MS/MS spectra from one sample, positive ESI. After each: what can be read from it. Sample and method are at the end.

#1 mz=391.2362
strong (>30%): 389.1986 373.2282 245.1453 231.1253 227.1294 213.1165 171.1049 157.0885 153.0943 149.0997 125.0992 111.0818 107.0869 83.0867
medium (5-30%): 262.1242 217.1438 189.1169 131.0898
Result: Best ion formula, uncertain: C19H35O8+. RT = 272 s

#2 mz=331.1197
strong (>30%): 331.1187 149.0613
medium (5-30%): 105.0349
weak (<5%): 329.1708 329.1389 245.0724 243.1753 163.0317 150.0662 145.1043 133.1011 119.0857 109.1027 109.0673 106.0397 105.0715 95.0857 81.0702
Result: Likely formula C18H18O6 ([M+H]+, ion C18H19O6+). This scan alone may not settle the call. Confidence 0.75. RT = 289 s.
Peak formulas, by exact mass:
81.0702 C6H9+
95.0857 C7H11+
105.0349 C7H5O+
105.0715 C8H9+
109.1027 C8H13+
119.0857 C9H11+
133.1011 C10H13+ (loss of C8H6O6)
149.0613 C9H9O2+ (loss of C9H10O4)
331.1187 precursor
Structure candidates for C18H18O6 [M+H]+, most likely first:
O=C(OCCOOCCOC(=O)c1ccccc1)c1ccccc1 (in silico) (0.08)
O=C(OCCOCCOC(=O)c1ccccc1O)c1ccccc1 (in silico) (0.03)
not listed (0.89)

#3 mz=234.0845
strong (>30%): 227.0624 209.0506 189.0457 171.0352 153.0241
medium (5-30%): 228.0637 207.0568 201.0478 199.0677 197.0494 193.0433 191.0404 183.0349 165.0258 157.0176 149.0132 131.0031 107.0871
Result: Reads as metal adduct ion. Confidence 0.67. RT = 295 s

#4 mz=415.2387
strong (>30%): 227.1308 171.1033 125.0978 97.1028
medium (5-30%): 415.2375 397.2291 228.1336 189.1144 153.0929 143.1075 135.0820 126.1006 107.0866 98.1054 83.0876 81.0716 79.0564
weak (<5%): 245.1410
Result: Best ion formula, uncertain: C21H35O8+. Confidence 0.67. RT = 296 s.
Peak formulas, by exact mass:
79.0564 C6H7+
81.0716 C6H9+
83.0876 C6H11+
97.1028 C7H13+
107.0866 C8H11+
125.0978 C8H13O+
135.0820 C9H11O+
143.1075 C8H15O2+
153.0929 C9H13O2+
171.1033 C9H15O3+
189.1144 C9H17O4+
227.1308 C12H19O4+ (loss of C9H16O4)
245.1410 C12H21O5+ (loss of C9H14O3)
415.2375 precursor

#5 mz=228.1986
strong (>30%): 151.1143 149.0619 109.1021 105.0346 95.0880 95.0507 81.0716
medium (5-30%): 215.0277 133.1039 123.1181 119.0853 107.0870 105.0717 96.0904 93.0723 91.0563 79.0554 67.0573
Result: Best ion formula, uncertain: C13H26NO2+. This scan alone may not settle the call. Some main peaks are unassigned, so the spectrum may be mixed. RT = 301 s

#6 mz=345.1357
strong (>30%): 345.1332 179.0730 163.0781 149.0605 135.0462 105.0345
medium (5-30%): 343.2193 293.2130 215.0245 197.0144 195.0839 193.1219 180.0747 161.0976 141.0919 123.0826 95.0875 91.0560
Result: Best ion formula, uncertain: C19H21O6+. This scan alone may not settle the call. Confidence 0.68. RT = 303 s.
Peak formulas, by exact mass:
91.0560 C7H7+
95.0875 C7H11+
105.0345 C7H5O+
123.0826 C8H11O+
135.0462 C8H7O2+
141.0919 C8H13O2+
149.0605 C9H9O2+ (loss of C10H12O4)
161.0976 C11H13O+ (loss of C8H8O5)
179.0730 C10H11O3+ (loss of C9H10O3)
193.1219 C12H17O2+ (loss of C7H4O4)
345.1332 precursor

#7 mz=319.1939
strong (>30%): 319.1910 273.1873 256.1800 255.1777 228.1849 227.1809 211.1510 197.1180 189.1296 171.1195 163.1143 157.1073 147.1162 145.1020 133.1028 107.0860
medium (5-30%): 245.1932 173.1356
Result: Likely formula C19H26O4 ([M+H]+, ion C19H27O4+). Confidence 0.78. RT = 307 s.
Peak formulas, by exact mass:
107.0860 C8H11+
133.1028 C10H13+ (loss of C9H14O4)
145.1020 C11H13+ (loss of C8H14O4)
147.1162 C11H15+ (loss of C8H12O4)
163.1143 C11H15O+ (loss of C8H12O3)
171.1195 C13H15+ (loss of C6H12O4)
189.1296 C13H17O+ (loss of C6H10O3)
197.1180 C11H17O3+ (loss of C8H10O)
211.1510 C16H19+ (loss of C3H8O4)
227.1809 C17H23+ (loss of C2H4O4)
245.1932 C17H25O+ (loss of C2H2O3)
255.1777 C18H23O+ (loss of CH2O2 + H2O)
273.1873 C18H25O2+ (loss of CH2O2)
319.1910 precursor

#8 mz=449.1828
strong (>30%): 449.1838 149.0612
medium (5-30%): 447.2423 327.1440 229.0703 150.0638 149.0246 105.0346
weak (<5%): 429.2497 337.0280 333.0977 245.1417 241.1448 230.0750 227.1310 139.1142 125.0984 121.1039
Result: Best ion formula, uncertain: C21H30NaO9+. This scan alone may not settle the call. Confidence 0.62. RT = 312 s.
Peak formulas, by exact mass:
105.0346 C7H5O+
125.0984 C8H13O+
139.1142 C9H15O+
149.0246 C8H5O3+
149.0612 C9H9O2+
227.1310 C12H19O4+
245.1417 C12H21O5+
333.0977 C15H18NaO7+ (loss of C6H12O2)
449.1838 precursor

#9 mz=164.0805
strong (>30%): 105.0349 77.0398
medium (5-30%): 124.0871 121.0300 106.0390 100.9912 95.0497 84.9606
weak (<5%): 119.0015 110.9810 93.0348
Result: Best ion formula, uncertain: C8H10N3O+. Confidence 0.51. RT = 315 s.
Peak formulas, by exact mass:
77.0398 C6H5+ (loss of C2H5N3O)
93.0348 C6H5O+ (loss of C2H5N3)
95.0497 C6H7O+ (loss of C2H3N3)
105.0349 C7H5O+ (loss of CH5N3)
Structure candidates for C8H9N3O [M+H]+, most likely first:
N-(diaminomethylidene)benzamide, NC(N)=NC(=O)c1ccccc1 (0.13)
not listed (0.87)

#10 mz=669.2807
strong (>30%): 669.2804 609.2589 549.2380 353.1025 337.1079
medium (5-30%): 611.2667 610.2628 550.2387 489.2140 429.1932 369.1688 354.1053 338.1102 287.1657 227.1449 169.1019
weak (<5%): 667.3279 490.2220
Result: Best ion formula, uncertain: C30H46NaO15+. Confidence 0.69. RT = 317 s.
Peak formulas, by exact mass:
169.1019 C13H13+
227.1449 C16H19O+
369.1688 C20H26NaO5+
429.1932 C22H30NaO7+
489.2140 C24H34NaO9+ (loss of C6H12O6)
669.2804 precursor

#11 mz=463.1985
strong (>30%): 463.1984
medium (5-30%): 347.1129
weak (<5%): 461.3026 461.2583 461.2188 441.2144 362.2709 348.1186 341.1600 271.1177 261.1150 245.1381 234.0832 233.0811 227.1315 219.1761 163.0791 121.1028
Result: Likely formula C22H32O9 ([M+Na]+, ion C22H32NaO9+). This scan alone may not settle the call. Confidence 0.75. RT = 322 s.
Peak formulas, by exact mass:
219.1761 C15H23O+
261.1150 C15H17O4+
347.1129 C16H20NaO7+ (loss of C6H12O2)
463.1984 precursor

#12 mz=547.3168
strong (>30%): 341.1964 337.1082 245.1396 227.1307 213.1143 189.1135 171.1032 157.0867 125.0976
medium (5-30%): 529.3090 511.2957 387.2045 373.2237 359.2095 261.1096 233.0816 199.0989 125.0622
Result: Best ion formula, uncertain: C27H47O11+. This scan alone may not settle the call. Confidence 0.68. RT = 323 s.
Peak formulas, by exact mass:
125.0976 C8H13O+
157.0867 C8H13O3+
171.1032 C9H15O3+
189.1135 C9H17O4+
199.0989 C10H15O4+
213.1143 C11H17O4+
227.1307 C12H19O4+
233.0816 C13H13O4+
245.1396 C12H21O5+
341.1964 C18H29O6+
359.2095 C18H31O7+ (loss of C9H16O4)
373.2237 C19H33O7+ (loss of C8H14O4)
387.2045 C19H31O8+ (loss of C8H16O3)
511.2957 C27H43O9+ (loss of 2 H2O)
529.3090 C27H45O10+ (loss of H2O)

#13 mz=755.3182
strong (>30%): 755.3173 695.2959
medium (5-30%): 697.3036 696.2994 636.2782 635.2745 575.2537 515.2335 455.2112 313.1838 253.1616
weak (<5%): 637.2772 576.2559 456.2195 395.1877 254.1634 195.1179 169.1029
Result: Best ion formula, uncertain: C34H52NaO17+. Confidence 0.67. RT = 330 s.
Peak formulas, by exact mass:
195.1179 C15H15+
253.1616 C18H21O+
755.3173 precursor

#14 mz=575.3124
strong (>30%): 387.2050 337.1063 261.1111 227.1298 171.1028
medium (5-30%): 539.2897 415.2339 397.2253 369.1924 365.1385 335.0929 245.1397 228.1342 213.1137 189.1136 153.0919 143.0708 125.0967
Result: Best ion formula, uncertain: C28H47O12+. RT = 330 s.
Peak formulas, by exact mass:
125.0967 C8H13O+
143.0708 C7H11O3+
153.0919 C9H13O2+
171.1028 C9H15O3+
189.1136 C9H17O4+
213.1137 C11H17O4+
227.1298 C12H19O4+
245.1397 C12H21O5+
261.1111 C15H17O4+
369.1924 C19H29O7+
387.2050 C19H31O8+ (loss of C9H16O4)
397.2253 C21H33O7+ (loss of C7H14O5)
415.2339 C21H35O8+ (loss of C7H12O4)
539.2897 C28H43O10+ (loss of 2 H2O)

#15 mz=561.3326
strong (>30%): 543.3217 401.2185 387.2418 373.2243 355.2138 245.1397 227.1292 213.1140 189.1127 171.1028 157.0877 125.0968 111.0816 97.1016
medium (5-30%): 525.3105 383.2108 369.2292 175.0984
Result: Best ion formula, uncertain: C28H49O11+. RT = 335 s.
Peak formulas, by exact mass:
97.1016 C7H13+
111.0816 C7H11O+
125.0968 C8H13O+
157.0877 C8H13O3+
171.1028 C9H15O3+
175.0984 C8H15O4+
189.1127 C9H17O4+
213.1140 C11H17O4+
227.1292 C12H19O4+
245.1397 C12H21O5+
355.2138 C19H31O6+
369.2292 C20H33O6+ (loss of C8H16O5)
373.2243 C19H33O7+ (loss of C9H16O4)
383.2108 C20H31O7+ (loss of C8H18O4)
387.2418 C20H35O7+ (loss of C8H14O4)
401.2185 C20H33O8+ (loss of C8H16O3)
525.3105 C28H45O9+ (loss of 2 H2O)
543.3217 C28H47O10+ (loss of H2O)

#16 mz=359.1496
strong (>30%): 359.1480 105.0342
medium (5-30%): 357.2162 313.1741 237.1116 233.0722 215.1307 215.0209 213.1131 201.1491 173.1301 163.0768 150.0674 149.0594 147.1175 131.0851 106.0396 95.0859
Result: Best ion formula, uncertain: C20H23O6+. Confidence 0.67. RT = 336 s.
Peak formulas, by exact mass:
95.0859 C7H11+
105.0342 C7H5O+
131.0851 C10H11+
147.1175 C11H15+
149.0594 C9H9O2+
163.0768 C10H11O2+ (loss of C10H12O4)
213.1131 C11H17O4+ (loss of C9H6O2)
237.1116 C13H17O4+ (loss of C7H6O2)
359.1480 precursor
Structure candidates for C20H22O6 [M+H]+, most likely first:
Triethylene glycol dibenzoate, O=C(OCCOCCOCCOC(=O)c1ccccc1)c1ccccc1 (0.14)
1-[1-(1-benzoyloxyethoxy)ethoxy]ethyl benzoate, CC(OC(=O)c1ccccc1)OC(C)OC(C)OC(=O)c1ccccc1 (0.06)
not listed (0.80)

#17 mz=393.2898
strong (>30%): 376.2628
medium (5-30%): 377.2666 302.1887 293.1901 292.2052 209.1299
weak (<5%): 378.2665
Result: Tentatively CC(C)(C)C(=O)Nc1cc(NC(=O)C(C)(C)C)cc(NC(=O)C(C)(C)C)c1 (C21H33N3O3, [M+NH4]+). Confidence 0.67. RT = 337 s.
Peak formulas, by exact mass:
209.1299 C11H17N2O2+ (loss of C10H20N2O)
292.2052 C16H26N3O2+ (loss of C5H11NO)
376.2628 C21H34N3O3+ (loss of NH3)
Structure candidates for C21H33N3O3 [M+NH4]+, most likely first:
CC(C)(C)C(=O)Nc1cc(NC(=O)C(C)(C)C)cc(NC(=O)C(C)(C)C)c1 (0.67)
N-[3,5-bis(2-methylbutanoylamino)phenyl]-2-methylbutanamide, CCC(C)C(=O)Nc1cc(NC(=O)C(C)CC)cc(NC(=O)C(C)CC)c1 (0.05)
not listed (0.28)

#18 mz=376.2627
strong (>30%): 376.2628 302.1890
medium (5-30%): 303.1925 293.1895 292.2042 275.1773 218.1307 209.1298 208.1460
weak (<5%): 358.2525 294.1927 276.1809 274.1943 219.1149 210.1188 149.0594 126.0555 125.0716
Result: Likely CC(C)(C)C(=O)Nc1cc(NC(=O)C(C)(C)C)cc(NC(=O)C(C)(C)C)c1 (C21H33N3O3, [M+H]+). Likely class: Benzene and substituted derivatives. Confidence 0.70. RT = 338 s.
Peak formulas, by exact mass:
125.0716 C6H9N2O+
126.0555 C6H8NO2+
149.0594 C9H9O2+
208.1460 C11H18N3O+ (loss of C10H16O2)
209.1298 C11H17N2O2+ (loss of C10H17NO)
218.1307 C12H16N3O+ (loss of C9H18O2)
219.1149 C12H15N2O2+ (loss of C9H19NO)
274.1943 C16H24N3O+ (loss of C5H10O2)
275.1773 C16H23N2O2+ (piece *c1cc(NC(=O)C(C)(C)C)cc(NC(=O)C(C)(C)C)c1)
302.1890 C17H24N3O2+ (loss of C4H10O)
358.2525 C21H32N3O2+ (loss of H2O)
376.2628 precursor
Structure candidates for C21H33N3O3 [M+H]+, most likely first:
CC(C)(C)C(=O)Nc1cc(NC(=O)C(C)(C)C)cc(NC(=O)C(C)(C)C)c1 (0.70)
not listed (0.30)

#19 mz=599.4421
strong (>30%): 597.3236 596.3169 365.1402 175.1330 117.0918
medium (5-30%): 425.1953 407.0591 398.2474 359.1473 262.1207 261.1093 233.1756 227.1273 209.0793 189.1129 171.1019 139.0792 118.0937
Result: Best ion formula, uncertain: C30H63O11+. This scan alone may not settle the call. RT = 339 s

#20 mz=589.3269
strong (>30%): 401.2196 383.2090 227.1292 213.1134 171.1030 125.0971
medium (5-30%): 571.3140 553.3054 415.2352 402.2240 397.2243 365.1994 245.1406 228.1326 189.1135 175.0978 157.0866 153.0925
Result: Best ion formula, uncertain: C29H49O12+. RT = 340 s.
Peak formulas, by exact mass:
125.0971 C8H13O+
153.0925 C9H13O2+
157.0866 C8H13O3+
171.1030 C9H15O3+
175.0978 C8H15O4+
189.1135 C9H17O4+
213.1134 C11H17O4+
227.1292 C12H19O4+
245.1406 C12H21O5+
365.1994 C20H29O6+
383.2090 C20H31O7+
397.2243 C21H33O7+ (loss of C8H16O5)
401.2196 C20H33O8+ (loss of C9H16O4)
415.2352 C21H35O8+ (loss of C8H14O4)
553.3054 C29H45O10+ (loss of 2 H2O)
571.3140 C29H47O11+ (loss of H2O)

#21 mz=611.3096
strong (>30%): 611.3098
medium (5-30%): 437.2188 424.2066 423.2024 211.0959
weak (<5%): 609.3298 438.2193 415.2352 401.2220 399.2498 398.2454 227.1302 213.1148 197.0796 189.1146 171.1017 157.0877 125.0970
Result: Best ion formula, uncertain: C29H48NaO12+. RT = 340 s.
Peak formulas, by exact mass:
125.0970 C8H13O+
157.0877 C8H13O3+
189.1146 C9H17O4+
213.1148 C11H17O4+
227.1302 C12H19O4+
401.2220 C20H33O8+
611.3098 precursor

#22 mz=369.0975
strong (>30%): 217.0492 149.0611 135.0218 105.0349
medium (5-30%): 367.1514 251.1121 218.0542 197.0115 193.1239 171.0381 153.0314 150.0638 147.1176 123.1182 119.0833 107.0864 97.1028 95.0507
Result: Best ion formula, uncertain: C20H17O7+. This spectrum alone may not be enough to confirm it. Confidence 0.57. RT = 342 s.
Peak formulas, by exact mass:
95.0507 C6H7O+
105.0349 C7H5O+
107.0864 C8H11+
149.0611 C9H9O2+
217.0492 C12H9O4+ (loss of C8H8O3)

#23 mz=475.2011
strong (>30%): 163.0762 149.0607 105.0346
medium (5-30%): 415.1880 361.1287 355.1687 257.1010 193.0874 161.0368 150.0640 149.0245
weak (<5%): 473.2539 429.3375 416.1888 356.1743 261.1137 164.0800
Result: Likely formula C25H30O9 ([M+H]+, ion C25H31O9+). Likely class: Benzene and substituted derivatives. Another ion of the same compound would help confirm this. Confidence 0.84. RT = 344 s.
Peak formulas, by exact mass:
105.0346 C7H5O+
149.0245 C8H5O3+
149.0607 C9H9O2+
163.0762 C10H11O2+
193.0874 C11H13O3+
257.1010 C12H17O6+
261.1137 C15H17O4+
361.1287 C19H21O7+ (loss of C6H10O2)

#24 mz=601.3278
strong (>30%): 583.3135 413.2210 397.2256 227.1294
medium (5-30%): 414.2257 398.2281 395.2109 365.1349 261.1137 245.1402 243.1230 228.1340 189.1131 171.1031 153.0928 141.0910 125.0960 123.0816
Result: Likely formula C30H48O12 ([M+H]+, ion C30H49O12+). This scan alone may not settle the call. Confidence 0.79. RT = 344 s.
Peak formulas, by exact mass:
123.0816 C8H11O+
125.0960 C8H13O+
141.0910 C8H13O2+
153.0928 C9H13O2+
171.1031 C9H15O3+
189.1131 C9H17O4+
227.1294 C12H19O4+
243.1230 C12H19O5+
245.1402 C12H21O5+
261.1137 C15H17O4+
395.2109 C21H31O7+
397.2256 C21H33O7+
413.2210 C21H33O8+ (loss of C9H16O4)
583.3135 C30H47O11+ (loss of H2O)

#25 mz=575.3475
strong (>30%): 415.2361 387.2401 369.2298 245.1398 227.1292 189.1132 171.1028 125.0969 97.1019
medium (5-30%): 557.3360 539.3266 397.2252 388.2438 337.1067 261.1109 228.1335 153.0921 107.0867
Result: Best ion formula, uncertain: C29H51O11+. RT = 346 s.
Peak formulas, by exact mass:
97.1019 C7H13+
107.0867 C8H11+
125.0969 C8H13O+
153.0921 C9H13O2+
171.1028 C9H15O3+
189.1132 C9H17O4+
227.1292 C12H19O4+
245.1398 C12H21O5+
261.1109 C15H17O4+
369.2298 C20H33O6+
387.2401 C20H35O7+ (loss of C9H16O4)
397.2252 C21H33O7+ (loss of C8H18O4)
415.2361 C21H35O8+ (loss of C8H16O3)
539.3266 C29H47O9+ (loss of 2 H2O)
557.3360 C29H49O10+ (loss of H2O)

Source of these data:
Instrument: maXis
Dose: medium
Material: swab
Data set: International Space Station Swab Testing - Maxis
Tags: International Space Station, ISS, Swabs, Test
MassIVE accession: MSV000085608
